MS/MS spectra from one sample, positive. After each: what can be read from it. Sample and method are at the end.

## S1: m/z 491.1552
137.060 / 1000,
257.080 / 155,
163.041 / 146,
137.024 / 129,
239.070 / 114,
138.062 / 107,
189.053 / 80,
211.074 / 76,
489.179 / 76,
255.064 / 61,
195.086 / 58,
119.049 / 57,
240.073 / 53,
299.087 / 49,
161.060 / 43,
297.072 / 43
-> Tentative composition C24H27O11+. A better scan would help confirm this. It comes off at 226 s.
Assigned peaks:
119.049 C8H7O+
137.024 C7H5O3+
137.060 C8H9O2+
161.060 C10H9O2+
195.086 C7H15O6+
239.070 C15H11O3+
255.064 C15H11O4+

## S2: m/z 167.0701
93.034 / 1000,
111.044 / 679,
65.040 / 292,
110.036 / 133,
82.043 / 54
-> Likely 3-Ethoxy-4-hydroxybenzaldehyde, CCOc1cc(C=O)ccc1O (C9H10O3, [M+H]+). Class: Organooxygen compounds. It comes off at 227 s.
Ranked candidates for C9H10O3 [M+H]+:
0.81 3-Ethoxy-4-hydroxybenzaldehyde, CCOc1cc(C=O)ccc1O
0.19 not listed
Assigned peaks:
93.034 C6H5O+ loss of C3H6O2
110.036 C6H6O2+•
111.044 C6H7O2+ loss of C3H4O

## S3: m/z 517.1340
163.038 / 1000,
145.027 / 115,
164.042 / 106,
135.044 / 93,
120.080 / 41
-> Likely formula C25H24O12 ([M+H]+, ion C25H25O12+). A better scan would help confirm this. It comes off at 235 s.
Ranked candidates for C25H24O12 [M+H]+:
0.20 Isochlorogenic acid A, O=C(C=Cc1ccc(O)c(O)c1)OC1CC(O)(C(=O)O)CC(OC(=O)C=Cc2ccc(O)c(O)c2)C1O
0.06 Cynarin, O=C(C=Cc1ccc(O)c(O)c1)OC1CC(OC(=O)C=Cc2ccc(O)c(O)c2)(C(=O)O)CC(O)C1O
0.05 O=C(C=Cc1ccc(O)c(O)c1)OC1CC(O)(C(=O)O)CC(O)C1OC(=O)C=Cc1cc(O)cc(O)c1
0.04 O=C(C=Cc1ccc(O)c(O)c1)OC1CCC(OC(=O)C=Cc2ccc(O)c(O)c2)(C(=O)O)C(O)C1O
0.04 3,4-di-O-caffeoylquinic acid, O=C(C=Cc1ccc(O)c(O)c1)OC1CC(O)(C(=O)O)CC(O)C1OC(=O)C=Cc1ccc(O)c(O)c1
0.61 not listed
Assigned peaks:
135.044 C8H7O2+

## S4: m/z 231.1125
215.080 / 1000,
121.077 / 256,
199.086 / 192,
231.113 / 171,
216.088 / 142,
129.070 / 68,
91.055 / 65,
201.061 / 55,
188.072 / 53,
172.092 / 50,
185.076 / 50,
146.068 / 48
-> Tentative composition C13H15N2O2+. This spectrum alone may not be enough to confirm it. It comes off at 236 s.

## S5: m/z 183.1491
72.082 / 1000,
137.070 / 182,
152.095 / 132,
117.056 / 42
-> Ion formula C10H19N2O+; adduct and structure open. A better scan would help confirm this. It comes off at 243 s.

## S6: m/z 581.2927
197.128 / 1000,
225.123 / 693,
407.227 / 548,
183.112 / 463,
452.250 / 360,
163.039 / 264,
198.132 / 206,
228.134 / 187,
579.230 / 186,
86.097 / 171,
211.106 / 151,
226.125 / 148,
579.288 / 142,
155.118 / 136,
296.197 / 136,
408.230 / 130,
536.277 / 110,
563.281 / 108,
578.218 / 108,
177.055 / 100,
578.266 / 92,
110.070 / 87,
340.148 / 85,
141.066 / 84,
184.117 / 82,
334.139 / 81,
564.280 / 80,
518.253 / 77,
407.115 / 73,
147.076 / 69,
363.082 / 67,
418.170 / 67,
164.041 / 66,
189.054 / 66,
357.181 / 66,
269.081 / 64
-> Tentative composition C26H41N6O9+. It comes off at 248 s.
Assigned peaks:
86.097 C5H12N+
141.066 C6H9N2O2+
147.076 C5H11N2O3+
155.118 C8H15N2O+
177.055 C10H9O3+
183.112 C9H15N2O2+
189.054 C11H9O3+
197.128 C10H17N2O2+
211.106 C8H13N5O2+•
225.123 C11H17N2O3+
228.134 C10H18N3O3+
269.081 C16H13O4+
296.197 C15H26N3O3+
334.139 C16H20N3O5+
357.181 C20H25N2O4+
363.082 C16H15N2O8+
452.250 C21H34N5O6+
563.281 C26H39N6O8+ loss of H2O

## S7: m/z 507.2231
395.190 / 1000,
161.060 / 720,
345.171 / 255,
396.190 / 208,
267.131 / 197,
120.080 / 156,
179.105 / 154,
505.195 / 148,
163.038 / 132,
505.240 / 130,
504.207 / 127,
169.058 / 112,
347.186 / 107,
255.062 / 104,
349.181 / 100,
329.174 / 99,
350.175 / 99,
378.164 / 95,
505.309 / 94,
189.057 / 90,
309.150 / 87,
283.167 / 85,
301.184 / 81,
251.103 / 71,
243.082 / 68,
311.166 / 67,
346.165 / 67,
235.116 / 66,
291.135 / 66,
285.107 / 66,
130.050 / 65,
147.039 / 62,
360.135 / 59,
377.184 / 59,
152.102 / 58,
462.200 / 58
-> Mass differences fit C6H10O5 to 345.171. Low-mass fragments fit 130.050 C5H8NO3+. It comes off at 252 s.

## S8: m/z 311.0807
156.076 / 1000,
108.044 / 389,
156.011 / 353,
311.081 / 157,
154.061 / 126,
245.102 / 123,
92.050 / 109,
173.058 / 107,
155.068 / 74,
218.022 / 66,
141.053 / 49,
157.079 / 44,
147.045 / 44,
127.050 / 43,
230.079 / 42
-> Likely Sulfadimethoxine, COc1cc(NS(=O)(=O)c2ccc(N)cc2)nc(OC)n1 (C12H14N4O4S, [M+H]+). Class: Benzene and substituted derivatives. It comes off at 261 s.
Ranked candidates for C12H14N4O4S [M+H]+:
0.79 Sulfadimethoxine, COc1cc(NS(=O)(=O)c2ccc(N)cc2)nc(OC)n1
0.09 sulphamoprine, COc1cc(OC)nc(NS(=O)(=O)c2ccc(N)cc2)n1
0.05 Sulfadoxine, COc1ncnc(NS(=O)(=O)c2ccc(N)cc2)c1OC
0.07 not listed
Assigned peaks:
92.050 C6H6N+
108.044 C6H6NO+
127.050 C5H7N2O2+
147.045 C9H7O2+
154.061 C6H8N3O2+
156.011 C6H6NO2S+
156.076 C6H10N3O2+
173.058 C9H7N3O+•
218.022 C6H8N3O4S+ loss of C6H7N
311.081 precursor

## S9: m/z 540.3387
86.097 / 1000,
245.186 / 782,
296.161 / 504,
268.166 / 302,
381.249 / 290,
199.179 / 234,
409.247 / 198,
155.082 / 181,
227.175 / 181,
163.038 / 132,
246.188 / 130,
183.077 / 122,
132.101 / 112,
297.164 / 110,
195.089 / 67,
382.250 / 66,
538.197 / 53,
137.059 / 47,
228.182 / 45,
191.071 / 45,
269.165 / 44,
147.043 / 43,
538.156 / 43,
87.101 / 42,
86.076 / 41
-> Likely formula C26H45N5O7 ([M+H]+, ion C26H46N5O7+). Class: Polypeptides. It comes off at 279 s.
Assigned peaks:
86.097 C5H12N+
132.101 C6H14NO2+
147.043 C9H7O2+
155.082 C7H11N2O2+
183.077 C8H11N2O3+
191.071 C11H11O3+
227.175 C12H23N2O2+
228.182 C10H22N5O+
245.186 C12H25N2O3+
268.166 C13H22N3O3+
269.165 C17H21N2O+
296.161 C14H22N3O4+
381.249 C19H33N4O4+

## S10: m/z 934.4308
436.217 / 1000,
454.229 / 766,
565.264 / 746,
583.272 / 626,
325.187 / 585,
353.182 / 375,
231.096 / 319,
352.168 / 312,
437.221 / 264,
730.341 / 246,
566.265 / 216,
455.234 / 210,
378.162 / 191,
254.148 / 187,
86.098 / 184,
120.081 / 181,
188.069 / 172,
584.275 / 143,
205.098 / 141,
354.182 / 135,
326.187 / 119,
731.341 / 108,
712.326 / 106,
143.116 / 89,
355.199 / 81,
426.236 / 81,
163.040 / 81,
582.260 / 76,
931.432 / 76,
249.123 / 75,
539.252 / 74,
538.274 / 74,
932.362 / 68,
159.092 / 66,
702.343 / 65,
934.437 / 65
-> Tentative composition C45H60N9O13+. It comes off at 289 s.
Assigned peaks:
120.081 C8H10N+
159.092 C10H11N2+
188.069 C7H6N7+
205.098 C11H13N2O2+
231.096 C7H13N5O4+•
249.123 C13H17N2O3+
326.187 C19H24N3O2+
352.168 C9H22N9O6+
354.182 C20H24N3O3+
436.217 C19H34NO10+
583.272 C25H39N6O10+
934.437 precursor

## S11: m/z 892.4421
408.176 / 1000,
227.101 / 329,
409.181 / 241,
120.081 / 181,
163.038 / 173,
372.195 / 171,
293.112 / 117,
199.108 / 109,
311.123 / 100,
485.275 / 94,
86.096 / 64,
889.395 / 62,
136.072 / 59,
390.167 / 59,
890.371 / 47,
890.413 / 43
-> Likely formula C45H61N7O12 ([M+H]+, ion C45H62N7O12+). It comes off at 290 s.
Assigned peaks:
86.096 C5H12N+
120.081 C8H10N+
136.072 C3H10N3O3+
199.108 C9H15N2O3+
293.112 C14H17N2O5+

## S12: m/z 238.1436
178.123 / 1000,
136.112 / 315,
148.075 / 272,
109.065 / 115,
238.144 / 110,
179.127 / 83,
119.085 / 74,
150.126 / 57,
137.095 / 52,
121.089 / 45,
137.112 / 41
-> Likely formula C13H19NO3 ([M+H]+, ion C13H20NO3+). It comes off at 323 s.
Assigned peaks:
109.065 C7H9O+
119.085 C9H11+
136.112 C9H14N+
148.075 C9H10NO+ loss of C4H10O2
178.123 C11H16NO+ loss of C2H4O2
238.144 precursor

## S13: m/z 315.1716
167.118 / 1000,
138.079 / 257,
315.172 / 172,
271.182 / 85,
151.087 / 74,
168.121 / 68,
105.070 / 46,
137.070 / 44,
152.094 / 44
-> Tentative composition C18H23N2O3+. It comes off at 335 s.
Assigned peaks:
105.070 C8H9+
137.070 C7H9N2O+
138.079 C7H10N2O+•
151.087 C8H11N2O+
167.118 C9H15N2O+
271.182 C17H23N2O+ loss of CO2
315.172 precursor

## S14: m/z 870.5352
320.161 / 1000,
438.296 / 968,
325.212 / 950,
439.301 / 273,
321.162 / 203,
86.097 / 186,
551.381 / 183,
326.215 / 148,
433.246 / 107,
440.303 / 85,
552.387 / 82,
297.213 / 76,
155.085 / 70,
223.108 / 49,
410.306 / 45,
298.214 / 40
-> Tentative composition C45H72N7O10+. It comes off at 401 s.
Assigned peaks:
86.097 C5H12N+
155.085 C12H11+
223.108 C11H15N2O3+
297.213 C11H29N4O5+
325.212 C17H29N2O4+
410.306 C27H40NO2+

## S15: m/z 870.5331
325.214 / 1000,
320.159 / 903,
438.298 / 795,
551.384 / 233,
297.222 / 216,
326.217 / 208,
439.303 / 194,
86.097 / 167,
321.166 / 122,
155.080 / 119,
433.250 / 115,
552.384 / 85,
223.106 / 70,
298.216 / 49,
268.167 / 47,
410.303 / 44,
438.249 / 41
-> Tentative composition C45H72N7O10+. It comes off at 404 s.
Assigned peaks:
86.097 C5H12N+
155.080 C5H9N5O+•
297.222 C21H29O+
298.216 C20H28NO+
325.214 C18H25N6+
410.303 C23H36N7+
551.384 C34H51N2O4+

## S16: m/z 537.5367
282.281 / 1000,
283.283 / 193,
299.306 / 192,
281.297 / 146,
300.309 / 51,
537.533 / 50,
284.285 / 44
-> Tentative composition C34H69N2O2+. A better scan would help confirm this. It comes off at 716 s.

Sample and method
Organism or sample type: Coffea arabica
Acquired on: maXis
Preparation in this study: Solid coffee extracted in ethanol-water 19:1, brewed coffee in ethanol-water 9:1 (FoodOmics protocol); sulfadimethoxine internal standard; C18 reverse-phase UHPLC, Bruker maXis Impact HD, ESI positive, MS/MS.
Material: brewed liquid coffee
Coffee form: ground
Method: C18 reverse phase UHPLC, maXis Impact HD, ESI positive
Extract: ethanol-water (9:1)
Latitude and longitude as deposited: 32.87 N, 117.23 W
Dataset: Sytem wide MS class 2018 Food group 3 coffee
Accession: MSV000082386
